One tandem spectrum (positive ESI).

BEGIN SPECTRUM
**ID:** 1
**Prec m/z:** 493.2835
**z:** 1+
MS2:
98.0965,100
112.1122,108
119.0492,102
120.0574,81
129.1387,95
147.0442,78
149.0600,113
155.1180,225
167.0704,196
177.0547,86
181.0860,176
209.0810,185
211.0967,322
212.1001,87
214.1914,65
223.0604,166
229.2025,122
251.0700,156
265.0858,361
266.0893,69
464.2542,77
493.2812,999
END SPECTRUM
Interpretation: Tentative composition C28H37N4O4+. This scan alone may not settle the call. Estimated probability 0.73. RT 2.4 min.
Candidates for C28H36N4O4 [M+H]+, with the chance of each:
- O=C1C2c3cc(ccc3OC2c2ccc(O)cc2)C2CC(O)=NCCCN1CCCCNCCCN2 (24%)
- O=C1CC2NCCCNCCCCN(CCCN1)C(=O)C=Cc1ccc(O)c(c1)Oc1ccc2cc1 (7%)
- O=C1CC2NCCCNCCCCN(CCCN1)C(=O)C1c3c(cccc32)OC1c1ccc(O)cc1 (4%)
- other (65%)
Peak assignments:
- 98.0965 C6H12N+
- 112.1122 C7H14N+
- 119.0492 C8H7O+
- 120.0574 C8H8O+•
- 129.1387 C7H17N2+
- 147.0442 C9H7O2+
- 149.0600 C9H9O2+
- 155.1180 C8H15N2O+
- 167.0704 C9H11O3+
- 177.0547 C10H9O3+
- 181.0860 C10H13O3+
- 209.0810 C11H13O4+
- 211.0967 C11H15O4+
- 214.1914 C11H24N3O+
- 229.2025 C11H25N4O+
- 251.0700 C16H11O3+
- 265.0858 C17H13O3+
- 464.2542 C27H34N3O4+ (CH3N lost)
- 493.2812 C28H37N4O4+ (precursor)

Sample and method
Organism or sample type: Zea mays with Bacillus subtilis
Instrument: Q-Exactive
Preparation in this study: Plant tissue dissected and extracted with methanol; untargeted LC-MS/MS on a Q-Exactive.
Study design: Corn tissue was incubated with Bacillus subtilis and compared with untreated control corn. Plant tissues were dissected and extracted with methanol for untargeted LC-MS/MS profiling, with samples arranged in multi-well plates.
Extract: methanol
Treatment: Bacillus subtilis inoculation
Material: corn plant tissue
Dataset: Corn-Bacillus Interaction V
